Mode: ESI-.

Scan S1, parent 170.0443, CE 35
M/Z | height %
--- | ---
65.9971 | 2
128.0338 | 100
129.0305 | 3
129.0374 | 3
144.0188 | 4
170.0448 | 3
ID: Ion formula probably C7H8NO4-. Eluted at 7.9 min.

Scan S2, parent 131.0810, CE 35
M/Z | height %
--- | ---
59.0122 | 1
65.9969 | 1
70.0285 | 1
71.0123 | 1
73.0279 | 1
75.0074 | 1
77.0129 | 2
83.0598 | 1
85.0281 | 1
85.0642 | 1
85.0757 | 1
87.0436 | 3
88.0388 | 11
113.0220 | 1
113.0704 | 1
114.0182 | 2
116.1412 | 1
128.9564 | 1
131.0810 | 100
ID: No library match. Formula candidates: C5H11N2O2- 0.76. Under C5H11N2O2-: fragment formulas: 88.0388 C3H6NO2-, 87.0436 C4H7O2-. Eluted at 8.0 min.

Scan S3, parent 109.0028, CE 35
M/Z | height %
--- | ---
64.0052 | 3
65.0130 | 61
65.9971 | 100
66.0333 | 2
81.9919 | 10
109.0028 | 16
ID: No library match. No formula scored well. Precursor loses HCN to 81.9919, HNCO to 65.9971, CO2 to 65.0130. Eluted at 8.0 min.

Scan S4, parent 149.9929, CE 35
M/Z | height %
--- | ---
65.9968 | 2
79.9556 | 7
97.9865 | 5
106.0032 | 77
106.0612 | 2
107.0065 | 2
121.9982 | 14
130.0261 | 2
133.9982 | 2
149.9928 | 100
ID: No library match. No formula scored well. Precursor loses CO to 121.9982, CO2 to 106.0032. Eluted at 8.0 min.

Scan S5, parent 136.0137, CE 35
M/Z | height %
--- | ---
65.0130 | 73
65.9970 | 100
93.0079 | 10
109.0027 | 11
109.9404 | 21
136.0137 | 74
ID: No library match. No formula scored well. Precursor loses HCN to 109.0027, HNCO to 93.0079. Eluted at 8.0 min.

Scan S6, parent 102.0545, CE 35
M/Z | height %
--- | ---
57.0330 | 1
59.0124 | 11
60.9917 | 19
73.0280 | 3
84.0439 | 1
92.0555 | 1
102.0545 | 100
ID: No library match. No formula scored well. Fragments with one fitting formula: 73.0280 C3H5O2-, 59.0124 C2H3O2-. Eluted at 8.0 min.

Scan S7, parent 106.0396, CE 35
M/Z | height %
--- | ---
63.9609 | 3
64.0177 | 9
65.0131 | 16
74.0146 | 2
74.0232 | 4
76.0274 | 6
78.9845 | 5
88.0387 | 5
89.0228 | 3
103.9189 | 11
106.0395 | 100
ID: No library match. No formula scored well. Precursor loses CH4O to 74.0146. Eluted at 8.1 min.

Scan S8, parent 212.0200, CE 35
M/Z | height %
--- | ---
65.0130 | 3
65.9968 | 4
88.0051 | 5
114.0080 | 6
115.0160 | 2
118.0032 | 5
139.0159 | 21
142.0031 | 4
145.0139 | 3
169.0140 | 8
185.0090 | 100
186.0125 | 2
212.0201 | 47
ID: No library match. Formula candidates: C8H6NO6- 0.96. Under C8H6NO6-: assigned ions: 185.0090 C7H5O6-, 169.0140 C7H5O5-, 88.0051 C2H2NO3-. Precursor loses HCN to 185.0090. Eluted at 8.1 min.

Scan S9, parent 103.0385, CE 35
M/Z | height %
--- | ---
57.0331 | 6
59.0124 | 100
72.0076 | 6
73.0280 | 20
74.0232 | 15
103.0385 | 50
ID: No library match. Formula candidates: C4H7O3- 0.81. Precursor loses CH2O to 73.0280. Fragments with one fitting formula: 73.0280 C3H5O2-, 59.0124 C2H3O2-, 57.0331 C3H5O-. Eluted at 8.2 min.

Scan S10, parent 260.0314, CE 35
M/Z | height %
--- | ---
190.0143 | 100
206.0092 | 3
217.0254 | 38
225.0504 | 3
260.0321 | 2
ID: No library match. Formula candidates: C9H11NO6P- 0.73. If right, neutral C9H12NO6P, [M-H]-. Precursor loses HNCO to 217.0254. Eluted at 8.3 min.

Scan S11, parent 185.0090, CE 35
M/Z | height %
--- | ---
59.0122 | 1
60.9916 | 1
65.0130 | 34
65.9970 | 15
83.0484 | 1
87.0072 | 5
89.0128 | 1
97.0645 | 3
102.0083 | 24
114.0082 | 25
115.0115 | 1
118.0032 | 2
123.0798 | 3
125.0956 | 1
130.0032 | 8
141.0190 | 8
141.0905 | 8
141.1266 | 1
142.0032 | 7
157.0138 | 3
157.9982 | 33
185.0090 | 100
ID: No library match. No formula scored well. Precursor loses HCN to 157.9982, HNCO to 142.0032, CO2 to 141.0190. Fragments with one fitting formula: 87.0072 C3H3O3-. Eluted at 8.3 min.

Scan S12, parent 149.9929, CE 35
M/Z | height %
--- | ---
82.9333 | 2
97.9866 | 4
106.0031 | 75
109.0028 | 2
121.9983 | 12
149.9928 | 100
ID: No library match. No formula scored well. Precursor loses CO to 121.9983, CO2 to 106.0031. Eluted at 8.4 min.

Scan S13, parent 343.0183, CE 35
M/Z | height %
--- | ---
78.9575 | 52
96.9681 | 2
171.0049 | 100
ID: Assigned ions: 171.0049 C3H8O6P-, 78.9575 O3P-. Ion formula probably C6H17O12P2-. Eluted at 8.4 min.

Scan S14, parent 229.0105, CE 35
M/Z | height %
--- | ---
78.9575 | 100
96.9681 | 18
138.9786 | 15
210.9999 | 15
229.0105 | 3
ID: [M-H]- of C5H11O8P; best candidate, uncertain: Ribose-5-phosphate, O=CC(O)C(O)C(O)COP(=O)(O)O. Eluted at 8.4 min.
Possible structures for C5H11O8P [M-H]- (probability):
0.54 Ribose-5-phosphate, O=CC(O)C(O)C(O)COP(=O)(O)O
0.08 Ribose 5-phosphate, O=P(O)(O)OCC1OC(O)C(O)C1O
0.06 ribose 1-phosphate, O=P(O)(O)OC1OC(CO)C(O)C1O
0.32 not listed

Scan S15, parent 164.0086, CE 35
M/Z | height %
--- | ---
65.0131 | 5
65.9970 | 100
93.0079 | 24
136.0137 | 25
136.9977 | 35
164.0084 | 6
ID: Probably not a sample metabolite as such: magnesium adduct ion, MgC5H4N2O3-. Eluted at 8.5 min.

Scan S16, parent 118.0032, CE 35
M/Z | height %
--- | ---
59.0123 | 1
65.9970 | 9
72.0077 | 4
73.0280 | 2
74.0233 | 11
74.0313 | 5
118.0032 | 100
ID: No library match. No formula scored well. Eluted at 8.5 min.

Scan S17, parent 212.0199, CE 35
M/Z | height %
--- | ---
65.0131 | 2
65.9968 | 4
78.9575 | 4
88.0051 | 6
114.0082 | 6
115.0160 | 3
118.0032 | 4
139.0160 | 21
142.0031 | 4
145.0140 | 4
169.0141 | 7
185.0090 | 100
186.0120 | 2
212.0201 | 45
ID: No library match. Formula candidates: C8H6NO6- 0.96. If right, neutral C8H7NO6, [M-H]-. Under C8H6NO6-: fragment formulas: 185.0090 C7H5O6-, 169.0141 C7H5O5-, 88.0051 C2H2NO3-. Precursor loses HCN to 185.0090. Eluted at 8.5 min.

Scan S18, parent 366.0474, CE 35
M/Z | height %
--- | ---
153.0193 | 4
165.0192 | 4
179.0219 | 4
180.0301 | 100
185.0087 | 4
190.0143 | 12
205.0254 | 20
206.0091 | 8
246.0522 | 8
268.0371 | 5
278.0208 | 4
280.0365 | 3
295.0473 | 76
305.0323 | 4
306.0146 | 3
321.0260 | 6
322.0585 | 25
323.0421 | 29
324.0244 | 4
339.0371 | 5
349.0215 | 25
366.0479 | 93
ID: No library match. Formula candidates: C15H13ClN3O6- 0.17. Precursor loses NH3 to 349.0215, HNCO to 323.0421, CO2 to 322.0585, C6H8O6 to 190.0143. Eluted at 8.6 min.

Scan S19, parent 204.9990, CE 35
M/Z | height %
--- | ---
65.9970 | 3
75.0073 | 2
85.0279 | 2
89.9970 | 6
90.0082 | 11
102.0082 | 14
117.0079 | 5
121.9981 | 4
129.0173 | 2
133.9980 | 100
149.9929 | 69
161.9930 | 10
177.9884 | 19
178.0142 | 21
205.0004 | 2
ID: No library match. No formula scored well. Precursor loses HCN to 177.9884, HNCO to 161.9930. Eluted at 8.6 min.

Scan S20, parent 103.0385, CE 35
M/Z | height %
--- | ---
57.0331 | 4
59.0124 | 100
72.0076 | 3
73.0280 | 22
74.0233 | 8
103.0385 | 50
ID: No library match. Formula candidates: C4H7O3- 0.83. Under C4H7O3-: assigned ions: 73.0280 C3H5O2-, 59.0124 C2H3O2-. Precursor loses CH2O to 73.0280. Eluted at 8.6 min.

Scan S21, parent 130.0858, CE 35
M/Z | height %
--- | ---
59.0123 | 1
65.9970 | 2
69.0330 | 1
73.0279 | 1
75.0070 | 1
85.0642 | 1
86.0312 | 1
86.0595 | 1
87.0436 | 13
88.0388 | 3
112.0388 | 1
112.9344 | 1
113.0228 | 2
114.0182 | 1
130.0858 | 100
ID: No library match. Formula candidates: C6H12NO2- 0.69. Under C6H12NO2-: fragments: 88.0388 C3H6NO2-, 87.0436 C4H7O2-. Precursor loses C3H6 to 88.0388. Eluted at 8.6 min.

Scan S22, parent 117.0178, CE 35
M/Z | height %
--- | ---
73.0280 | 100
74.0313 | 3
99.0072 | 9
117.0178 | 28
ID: Peaks explained: 99.0072 C4H3O3-, 73.0280 C3H5O2-. Likely Succinic acid, O=C(O)CCC(=O)O (C4H6O4, [M-H]-). Eluted at 8.6 min.
Possible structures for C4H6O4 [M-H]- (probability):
0.73 Succinic acid, O=C(O)CCC(=O)O
0.27 not listed

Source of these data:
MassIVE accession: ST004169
